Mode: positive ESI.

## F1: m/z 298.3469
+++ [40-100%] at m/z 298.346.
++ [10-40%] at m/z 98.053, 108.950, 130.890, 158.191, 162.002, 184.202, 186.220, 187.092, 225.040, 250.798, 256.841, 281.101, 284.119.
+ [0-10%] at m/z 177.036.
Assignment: Ion formula probably C20H44N+. This scan alone may not settle the call. Much of the strong signal is not assigned to this ion. Elutes at 5.9 min.

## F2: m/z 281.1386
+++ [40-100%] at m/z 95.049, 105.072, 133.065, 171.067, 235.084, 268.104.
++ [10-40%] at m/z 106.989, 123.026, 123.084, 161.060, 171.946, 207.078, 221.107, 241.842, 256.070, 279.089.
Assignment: Ion formula probably C15H21O5+. Much of the strong signal is not assigned to this ion. Elutes at 5.6 min.

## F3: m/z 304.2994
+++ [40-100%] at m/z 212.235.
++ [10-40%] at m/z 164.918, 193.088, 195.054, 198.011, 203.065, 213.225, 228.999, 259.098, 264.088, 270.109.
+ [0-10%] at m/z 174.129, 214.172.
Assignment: Ion formula probably C21H38N+. Much of the strong signal is not assigned to this ion. Elutes at 5.6 min.

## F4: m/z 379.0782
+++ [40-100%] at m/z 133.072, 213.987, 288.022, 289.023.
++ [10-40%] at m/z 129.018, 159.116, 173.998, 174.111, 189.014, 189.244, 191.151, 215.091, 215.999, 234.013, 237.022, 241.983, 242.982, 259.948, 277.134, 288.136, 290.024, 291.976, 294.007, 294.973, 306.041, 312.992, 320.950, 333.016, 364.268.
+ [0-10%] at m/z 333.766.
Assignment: Ranked ion formulas (unconfirmed): C17H19N2O4S2+ (81% of fragment height). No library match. Elutes at 5.5 min.

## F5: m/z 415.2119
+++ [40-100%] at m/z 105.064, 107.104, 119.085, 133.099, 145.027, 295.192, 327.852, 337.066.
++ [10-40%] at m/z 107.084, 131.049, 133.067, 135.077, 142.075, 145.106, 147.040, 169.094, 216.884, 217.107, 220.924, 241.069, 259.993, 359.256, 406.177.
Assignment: Ion formula probably C24H31O6+. This scan alone may not settle the call. Much of the strong signal is not assigned to this ion. Elutes at 5.7 min.

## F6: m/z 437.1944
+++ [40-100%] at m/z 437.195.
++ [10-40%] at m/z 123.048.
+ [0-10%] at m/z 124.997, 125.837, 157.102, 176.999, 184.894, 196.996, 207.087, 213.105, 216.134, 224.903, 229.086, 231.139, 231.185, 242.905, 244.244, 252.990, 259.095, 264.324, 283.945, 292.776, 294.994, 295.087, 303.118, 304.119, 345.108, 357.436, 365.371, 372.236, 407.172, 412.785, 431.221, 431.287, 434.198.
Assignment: Ion formula probably C24H30NaO6+. This scan alone may not settle the call. Elutes at 5.4 min.

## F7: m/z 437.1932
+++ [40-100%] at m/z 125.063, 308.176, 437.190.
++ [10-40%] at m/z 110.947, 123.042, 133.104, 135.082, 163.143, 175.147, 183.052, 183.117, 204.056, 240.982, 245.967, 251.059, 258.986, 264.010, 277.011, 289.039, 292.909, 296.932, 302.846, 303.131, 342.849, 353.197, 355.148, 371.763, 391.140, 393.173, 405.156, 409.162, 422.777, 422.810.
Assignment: Ion formula probably C24H30NaO6+. This ion alone may not settle the call. Much of the strong signal is not assigned to this ion. Elutes at 5.8 min.

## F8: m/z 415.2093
+++ [40-100%] at m/z 133.064 [C9H9O+].
++ [10-40%] at m/z 104.058, 105.073, 119.085 [C9H11+], 133.014 [C4H5O5+], 134.024, 134.070, 135.072, 145.101 [C11H13+], 154.884, 233.056, 281.135 [C22H17+], 377.140, 410.944, 413.185.
+ [0-10%] at m/z 133.099, 145.024, 199.074 [C13H11O2+], 242.917, 282.040, 297.230, 336.152, 355.122, 373.984.
Assignment: Ion formula probably C24H31O6+. This scan alone may not settle the call. Elutes at 5.6 min.
Candidates, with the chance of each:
Schizandrin, COc1cc2c(c(OC)c1OC)-c1c(cc(OC)c(OC)c1OC)CC(C)(O)C(C)C2 as [M+H-H2O]+ (0.06)
CCc1ccc(C2OC3COC(c4ccc(CC)cc4)OC3C(C(O)CO)O2)cc1 as [M+H]+ (0.04)
Dimethyldibenzylidene sorbitol, Cc1ccc(C2OC3COC(c4ccc(C)c(C)c4)OC3C(C(O)CO)O2)cc1C as [M+H]+ (0.04)
not listed (0.86)

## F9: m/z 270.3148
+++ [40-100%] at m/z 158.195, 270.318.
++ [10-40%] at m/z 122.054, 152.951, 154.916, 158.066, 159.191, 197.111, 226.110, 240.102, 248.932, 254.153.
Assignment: Ion formula C18H40N+; adduct and structure open. This scan alone may not settle the call. Much of the strong signal is not assigned to this ion. Elutes at 5.5 min.

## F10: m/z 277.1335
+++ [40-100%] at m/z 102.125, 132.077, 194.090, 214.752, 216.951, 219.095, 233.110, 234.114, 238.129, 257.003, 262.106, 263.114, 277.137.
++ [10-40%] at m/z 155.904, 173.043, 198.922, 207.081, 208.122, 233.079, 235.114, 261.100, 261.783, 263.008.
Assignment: Ion formula probably C18H17N2O+. Much of the strong signal is not assigned to this ion. Elutes at 5.3 min.

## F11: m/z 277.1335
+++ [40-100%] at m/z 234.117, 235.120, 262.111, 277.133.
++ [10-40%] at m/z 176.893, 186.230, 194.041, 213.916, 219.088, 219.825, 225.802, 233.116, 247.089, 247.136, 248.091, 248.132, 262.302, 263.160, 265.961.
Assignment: Ion formula C18H17N2O+; adduct and structure open. Much of the strong signal is not assigned to this ion. Elutes at 5.7 min.

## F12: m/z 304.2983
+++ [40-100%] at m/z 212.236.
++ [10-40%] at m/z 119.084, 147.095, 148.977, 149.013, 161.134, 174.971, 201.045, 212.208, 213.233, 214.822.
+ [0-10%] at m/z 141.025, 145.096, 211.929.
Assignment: Ion formula probably C21H38N+. Elutes at 5.6 min.

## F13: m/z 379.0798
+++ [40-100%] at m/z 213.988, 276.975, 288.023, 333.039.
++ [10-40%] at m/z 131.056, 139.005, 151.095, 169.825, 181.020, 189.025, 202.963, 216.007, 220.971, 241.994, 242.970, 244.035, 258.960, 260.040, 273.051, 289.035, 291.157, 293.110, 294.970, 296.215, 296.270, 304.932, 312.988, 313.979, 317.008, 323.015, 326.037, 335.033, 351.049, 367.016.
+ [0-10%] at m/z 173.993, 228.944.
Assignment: Losses from the precursor: C2H4 to 351.049, C2H6O to 333.039. Ranked ion formulas (unconfirmed): C13H19N2O9S+ (79% of fragment height). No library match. Elutes at 5.6 min.

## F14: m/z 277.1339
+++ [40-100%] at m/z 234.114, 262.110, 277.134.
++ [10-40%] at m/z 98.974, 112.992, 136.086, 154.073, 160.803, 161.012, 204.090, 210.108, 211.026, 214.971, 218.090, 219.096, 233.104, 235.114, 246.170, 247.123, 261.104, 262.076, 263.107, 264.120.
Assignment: Ion formula C18H17N2O+; adduct and structure open. Much of the strong signal is not assigned to this ion. Elutes at 5.7 min.

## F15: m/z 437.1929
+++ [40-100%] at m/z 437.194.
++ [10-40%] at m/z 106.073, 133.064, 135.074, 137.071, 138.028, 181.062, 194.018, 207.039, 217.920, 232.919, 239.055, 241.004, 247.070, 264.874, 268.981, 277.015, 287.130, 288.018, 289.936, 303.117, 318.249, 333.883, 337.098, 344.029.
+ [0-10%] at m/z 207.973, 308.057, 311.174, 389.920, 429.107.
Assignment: Ion formula probably C24H30NaO6+. This ion alone may not settle the call. Much of the strong signal is not assigned to this ion. Elutes at 5.6 min.

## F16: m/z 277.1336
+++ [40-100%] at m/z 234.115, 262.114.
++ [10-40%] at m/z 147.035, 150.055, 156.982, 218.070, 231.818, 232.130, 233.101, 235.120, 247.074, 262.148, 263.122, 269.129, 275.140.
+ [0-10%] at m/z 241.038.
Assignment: Ion formula C18H17N2O+; adduct and structure open. Much of the strong signal is not assigned to this ion. Elutes at 5.7 min.

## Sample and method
Instrument: maXis
Study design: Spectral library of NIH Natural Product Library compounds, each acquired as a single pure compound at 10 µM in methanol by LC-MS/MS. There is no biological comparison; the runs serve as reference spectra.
Method: Bruker maXis qTOF, positive ESI, C18 reversed phase LC-MS/MS
Material: natural product library compound MLS000736760
Run type: standard
Project: NIH Natural Products Library
MassIVE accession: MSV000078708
